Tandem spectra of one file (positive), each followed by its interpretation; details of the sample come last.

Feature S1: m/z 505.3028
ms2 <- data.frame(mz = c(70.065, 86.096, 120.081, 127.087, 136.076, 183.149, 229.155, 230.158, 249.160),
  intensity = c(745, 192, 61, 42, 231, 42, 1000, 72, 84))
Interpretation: Fragment formulas: 229.155 C11H21N2O3+, 70.065 C4H8N+. Tentatively CCC(C)C(NC(=O)C1CCCN1C(=O)C(NC(=O)C(N)Cc1ccc(O)cc1)C(C)CC)C(=O)O or a related isomer (C26H40N4O6, [M+H]+). Confidence 0.53. RT 3.1 min.

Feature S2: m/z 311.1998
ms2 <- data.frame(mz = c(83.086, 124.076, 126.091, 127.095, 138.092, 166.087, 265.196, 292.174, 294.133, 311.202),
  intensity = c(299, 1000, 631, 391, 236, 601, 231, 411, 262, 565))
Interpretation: Best ion formula, uncertain: C21H27O2+. This scan alone may not settle the call. Some main peaks are unassigned, so the spectrum may be mixed. RT 3.1 min.

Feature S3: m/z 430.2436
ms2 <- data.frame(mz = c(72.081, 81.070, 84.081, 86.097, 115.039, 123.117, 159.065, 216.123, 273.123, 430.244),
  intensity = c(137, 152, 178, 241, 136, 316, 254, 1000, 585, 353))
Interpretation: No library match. No confident formula. Small ions: 123.117 C9H15+, 115.039 C5H7O3+, 86.097 C5H12N+, 84.081 C5H10N+, 81.070 C6H9+, 72.081 C4H10N+. Commonly read as 86.097 (leucine or isoleucine immonium), 84.081 (lysine or pipecolate immonium), though other structures fit. RT 3.1 min.

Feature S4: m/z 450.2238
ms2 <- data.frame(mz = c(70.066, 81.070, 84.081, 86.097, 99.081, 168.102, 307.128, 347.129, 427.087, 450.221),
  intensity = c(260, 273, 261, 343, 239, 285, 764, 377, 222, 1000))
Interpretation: A weak lead: LPC 10:0;O, C18H38NO8P, [M+Na]+. This scan alone may not settle the call. Confidence 0.61. RT 3.1 min.

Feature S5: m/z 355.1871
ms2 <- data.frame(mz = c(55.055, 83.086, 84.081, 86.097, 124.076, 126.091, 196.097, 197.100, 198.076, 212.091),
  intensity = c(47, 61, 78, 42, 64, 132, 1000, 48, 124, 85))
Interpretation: Composition C20H28NaO4+; not identified further. Another ion of the same compound would help confirm this. Some main peaks are unassigned, so the spectrum may be mixed. RT 3.1 min.

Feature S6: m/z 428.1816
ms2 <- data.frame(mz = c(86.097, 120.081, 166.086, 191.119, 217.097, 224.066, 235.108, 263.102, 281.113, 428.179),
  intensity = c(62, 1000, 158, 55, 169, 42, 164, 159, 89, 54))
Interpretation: Assigned ions: 217.097 C12H13N2O2+, 120.081 C8H10N+. Tentatively Phe-Asp-Phe, NC(Cc1ccccc1)C(=O)NC(CC(=O)O)C(=O)NC(Cc1ccccc1)C(=O)O or a related isomer (C22H25N3O6, [M+H]+). Confidence 0.66. RT 3.1 min.
Chance of each structure for C22H25N3O6 [M+H]+: Phe-Asp-Phe, NC(Cc1ccccc1)C(=O)NC(CC(=O)O)C(=O)NC(Cc1ccccc1)C(=O)O 0.66 | something else 0.34

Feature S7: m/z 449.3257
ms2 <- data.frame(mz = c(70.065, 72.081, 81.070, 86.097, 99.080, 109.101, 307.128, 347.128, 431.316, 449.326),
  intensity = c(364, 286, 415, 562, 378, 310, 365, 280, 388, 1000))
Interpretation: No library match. No confident formula. Mass differences fit H2O to 431.316. Small ions: 109.101 C8H13+, 99.080 C6H11O+, 86.097 C5H12N+, 81.070 C6H9+, 72.081 C4H10N+, 70.065 C4H8N+. Commonly read as 86.097 (leucine or isoleucine immonium), 70.065 (proline immonium), though other structures fit. RT 3.1 min.

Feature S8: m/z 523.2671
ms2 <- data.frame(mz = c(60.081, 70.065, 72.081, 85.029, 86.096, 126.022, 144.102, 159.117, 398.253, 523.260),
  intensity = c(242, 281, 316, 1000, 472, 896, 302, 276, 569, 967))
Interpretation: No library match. No confident formula. Small ions: 159.117 C12H15+, 144.102 C7H14NO2+, 86.096 C5H12N+, 85.029 C4H5O2+, 72.081 C4H10N+, 70.065 C4H8N+, 60.081 C3H10N+. Commonly read as 86.096 (leucine or isoleucine immonium), 85.029 (the acylcarnitine marker), 70.065 (proline immonium), though other structures fit. RT 3.1 min.

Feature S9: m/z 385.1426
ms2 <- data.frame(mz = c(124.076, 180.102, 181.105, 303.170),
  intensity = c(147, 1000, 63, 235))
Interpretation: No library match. Candidate ion formulas, none certain: C17H25N2O6S+ (93% of fragment height). If right, neutral C17H24N2O6S, [M+H]+. If C17H25N2O6S+: assigned ions: 303.170 C17H23N2O3+, 180.102 C10H14NO2+, 124.076 C7H10NO+. RT 3.1 min.

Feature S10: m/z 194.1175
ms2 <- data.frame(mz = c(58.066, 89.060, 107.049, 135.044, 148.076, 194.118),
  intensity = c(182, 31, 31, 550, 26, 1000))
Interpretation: Peaks explained: 148.076 C9H10NO+, 135.044 C8H7O2+, 107.049 C7H7O+, 58.066 C3H8N+. Tentatively (4-carboxyphenyl)methyl-trimethylazanium, C[N+](C)(C)Cc1ccc(C(=O)O)cc1 (C11H16NO2, [M]+). Confidence 0.57. RT 3.2 min.
Chance of each structure for C11H16NO2 [M]+: (4-carboxyphenyl)methyl-trimethylazanium, C[N+](C)(C)Cc1ccc(C(=O)O)cc1 0.57 | (3-carboxyphenyl)methyl-trimethylazanium, C[N+](C)(C)Cc1cccc(C(=O)O)c1 0.06 | something else 0.37

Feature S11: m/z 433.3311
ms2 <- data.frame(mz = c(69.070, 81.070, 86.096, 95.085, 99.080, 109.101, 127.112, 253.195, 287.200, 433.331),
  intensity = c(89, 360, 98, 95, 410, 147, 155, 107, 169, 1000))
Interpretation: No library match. No confident formula. Small ions: 127.112 C8H15O+, 109.101 C8H13+, 99.080 C6H11O+, 95.085 C7H11+, 86.096 C5H12N+, 81.070 C6H9+, 69.070 C5H9+. Commonly read as 86.096 (leucine or isoleucine immonium), though other structures fit. RT 3.2 min.

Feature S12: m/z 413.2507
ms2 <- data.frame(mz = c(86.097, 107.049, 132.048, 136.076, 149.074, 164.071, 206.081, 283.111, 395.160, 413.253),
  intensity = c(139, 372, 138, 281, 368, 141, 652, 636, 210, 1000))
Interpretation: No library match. No confident formula. Small ions: 136.076 C8H10NO+, 107.049 C7H7O+, 86.097 C5H12N+. Commonly read as 136.076 (tyrosine immonium), 86.097 (leucine or isoleucine immonium), though other structures fit. RT 3.2 min.

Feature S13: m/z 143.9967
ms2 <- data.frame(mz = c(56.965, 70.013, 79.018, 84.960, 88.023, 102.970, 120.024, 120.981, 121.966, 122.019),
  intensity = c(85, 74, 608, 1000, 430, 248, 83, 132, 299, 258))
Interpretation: Likely inorganic or metal-containing ion. This scan alone may not settle the call. Confidence 0.78. RT 3.2 min.

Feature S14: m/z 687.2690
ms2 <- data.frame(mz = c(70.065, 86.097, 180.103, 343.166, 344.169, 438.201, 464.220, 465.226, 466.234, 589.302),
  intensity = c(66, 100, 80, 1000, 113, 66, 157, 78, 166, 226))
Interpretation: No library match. No confident formula. Small ions: 86.097 C5H12N+, 70.065 C4H8N+. RT 3.2 min.

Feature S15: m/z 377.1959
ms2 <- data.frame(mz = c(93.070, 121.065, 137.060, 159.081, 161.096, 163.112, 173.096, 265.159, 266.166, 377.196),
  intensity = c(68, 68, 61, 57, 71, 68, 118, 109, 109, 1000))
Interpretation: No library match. No confident formula. Small ions: 163.112 C11H15O+, 121.065 C8H9O+, 93.070 C7H9+. RT 3.2 min.

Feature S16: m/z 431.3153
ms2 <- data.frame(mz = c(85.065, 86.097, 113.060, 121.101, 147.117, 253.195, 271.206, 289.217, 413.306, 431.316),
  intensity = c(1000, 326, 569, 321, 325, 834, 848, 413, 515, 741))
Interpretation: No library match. No confident formula. Mass differences fit H2O to 413.306. Small ions: 147.117 C11H15+, 121.101 C9H13+, 113.060 C6H9O2+, 86.097 C5H12N+, 85.065 C5H9O+. Commonly read as 86.097 (leucine or isoleucine immonium), though other structures fit. RT 3.2 min.

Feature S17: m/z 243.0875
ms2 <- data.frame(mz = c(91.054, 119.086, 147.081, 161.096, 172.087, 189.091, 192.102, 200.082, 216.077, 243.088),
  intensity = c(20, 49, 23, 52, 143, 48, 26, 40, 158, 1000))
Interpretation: Main product ions: 216.077 C11H10N3O2+, 200.082 C11H10N3O+, 172.087 C10H10N3+, 119.086 C9H11+. Likely lumichrome, Cc1cc2nc3[nH]c(=O)[nH]c(=O)c3nc2cc1C (C12H10N4O2, [M+H]+). Class: Pteridines and derivatives. Confidence 0.74. RT 3.2 min.
Chance of each structure for C12H10N4O2 [M+H]+: lumichrome, Cc1cc2nc3[nH]c(=O)[nH]c(=O)c3nc2cc1C 0.74 | 8,9-dimethyl-1H-pyrimido[5,4-c]cinnoline-2,4-dione, Cc1cc2nnc3c(=O)[nH]c(=O)[nH]c3c2cc1C 0.05 | something else 0.21

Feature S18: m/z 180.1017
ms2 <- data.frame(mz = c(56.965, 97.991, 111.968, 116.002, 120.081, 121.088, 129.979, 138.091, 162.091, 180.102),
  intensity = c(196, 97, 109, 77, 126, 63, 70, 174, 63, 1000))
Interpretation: Fragment formulas: 162.091 C10H12NO+, 138.091 C8H12NO+, 120.081 C8H10N+. Composition C10H14NO2+; not identified further. RT 3.2 min.

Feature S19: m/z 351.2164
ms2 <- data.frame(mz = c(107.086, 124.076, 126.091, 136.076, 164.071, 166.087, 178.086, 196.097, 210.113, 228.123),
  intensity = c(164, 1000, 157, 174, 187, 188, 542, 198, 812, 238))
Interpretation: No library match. No confident formula. Small ions: 124.076 C7H10NO+, 107.086 C8H11+. RT 3.2 min.

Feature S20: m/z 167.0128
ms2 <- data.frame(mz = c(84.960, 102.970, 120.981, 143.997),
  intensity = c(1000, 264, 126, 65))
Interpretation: Likely inorganic or metal-containing ion. Confidence 0.80. RT 3.2 min.

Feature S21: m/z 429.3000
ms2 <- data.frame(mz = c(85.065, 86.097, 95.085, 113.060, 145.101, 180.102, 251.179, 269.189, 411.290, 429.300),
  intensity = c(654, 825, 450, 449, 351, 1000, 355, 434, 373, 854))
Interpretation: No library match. No confident formula. Mass differences fit H2O to 411.290. Small ions: 145.101 C11H13+, 113.060 C6H9O2+, 95.085 C7H11+, 86.097 C5H12N+, 85.065 C5H9O+. Commonly read as 86.097 (leucine or isoleucine immonium), though other structures fit. RT 3.3 min.

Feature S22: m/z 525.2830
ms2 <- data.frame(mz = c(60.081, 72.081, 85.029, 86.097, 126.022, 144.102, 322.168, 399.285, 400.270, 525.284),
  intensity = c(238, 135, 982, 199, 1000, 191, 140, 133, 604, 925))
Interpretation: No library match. No confident formula. Small ions: 144.102 C7H14NO2+, 86.097 C5H12N+, 85.029 C4H5O2+, 72.081 C4H10N+, 60.081 C3H10N+. Commonly read as 86.097 (leucine or isoleucine immonium), 85.029 (the acylcarnitine marker), though other structures fit. RT 3.3 min.

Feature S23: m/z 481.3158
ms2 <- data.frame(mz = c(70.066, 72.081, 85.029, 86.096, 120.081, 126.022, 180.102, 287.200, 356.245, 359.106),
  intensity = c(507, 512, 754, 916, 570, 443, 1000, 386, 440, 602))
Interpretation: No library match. No confident formula. Small ions: 120.081 C8H10N+, 86.096 C5H12N+, 85.029 C4H5O2+, 72.081 C4H10N+, 70.066 C4H8N+. Commonly read as 120.081 (phenylalanine immonium), 86.096 (leucine or isoleucine immonium), 70.066 (proline immonium), though other structures fit. RT 3.3 min.

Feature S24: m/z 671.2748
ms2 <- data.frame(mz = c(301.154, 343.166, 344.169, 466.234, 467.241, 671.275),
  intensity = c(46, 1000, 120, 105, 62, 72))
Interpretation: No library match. Candidate ion formulas, none certain: C41H39N2O7+ (94% of fragment height). RT 3.3 min.

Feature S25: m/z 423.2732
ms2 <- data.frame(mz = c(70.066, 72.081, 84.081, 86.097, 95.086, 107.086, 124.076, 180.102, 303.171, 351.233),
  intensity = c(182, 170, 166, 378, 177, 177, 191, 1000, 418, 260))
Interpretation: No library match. No confident formula. Small ions: 124.076 C7H10NO+, 107.086 C8H11+, 95.086 C7H11+, 86.097 C5H12N+, 84.081 C5H10N+, 72.081 C4H10N+, 70.066 C4H8N+. Commonly read as 86.097 (leucine or isoleucine immonium), 84.081 (lysine or pipecolate immonium), 70.066 (proline immonium), though other structures fit. RT 3.3 min.

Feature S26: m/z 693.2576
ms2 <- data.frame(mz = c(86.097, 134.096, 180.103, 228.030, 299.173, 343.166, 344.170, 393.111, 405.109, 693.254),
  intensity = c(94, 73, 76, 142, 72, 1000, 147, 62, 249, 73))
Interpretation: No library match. No confident formula. Small ions: 134.096 C9H12N+, 86.097 C5H12N+. RT 3.3 min.

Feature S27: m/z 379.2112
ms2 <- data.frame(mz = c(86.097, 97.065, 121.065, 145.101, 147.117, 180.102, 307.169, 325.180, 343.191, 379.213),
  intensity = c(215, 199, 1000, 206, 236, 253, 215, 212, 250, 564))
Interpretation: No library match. No confident formula. Mass differences fit 2 H2O to 343.191, 3 H2O to 325.180. Small ions: 147.117 C11H15+, 145.101 C11H13+, 121.065 C8H9O+, 97.065 C6H9O+, 86.097 C5H12N+. Commonly read as 86.097 (leucine or isoleucine immonium), though other structures fit. RT 3.3 min.

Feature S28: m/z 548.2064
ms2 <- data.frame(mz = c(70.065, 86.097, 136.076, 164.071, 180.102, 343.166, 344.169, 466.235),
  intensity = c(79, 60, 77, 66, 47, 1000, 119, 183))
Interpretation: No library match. Candidate ion formulas, none certain: C26H34N3O8S+ (92% of fragment height). Small ions: 136.076 C8H10NO+, 86.097 C5H12N+, 70.065 C4H8N+. RT 3.3 min.

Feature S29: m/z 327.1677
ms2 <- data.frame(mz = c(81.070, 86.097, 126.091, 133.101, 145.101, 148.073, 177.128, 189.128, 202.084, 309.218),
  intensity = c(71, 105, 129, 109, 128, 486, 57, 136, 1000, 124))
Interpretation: Fragments: 202.084 C10H13NNaO2+, 148.073 C7H11NNaO+. Best ion formula, uncertain: C17H24N2NaO3+. Confidence 0.69. RT 3.3 min.

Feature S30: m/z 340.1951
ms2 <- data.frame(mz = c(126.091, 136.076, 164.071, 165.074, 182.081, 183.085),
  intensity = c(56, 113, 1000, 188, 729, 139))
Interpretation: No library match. Candidate ion formulas, none certain: C18H30NO3S+ (80% of fragment height); C14H30NO8+ (70% of fragment height). Small ions: 136.076 C8H10NO+, 126.091 C7H12NO+. RT 3.3 min.
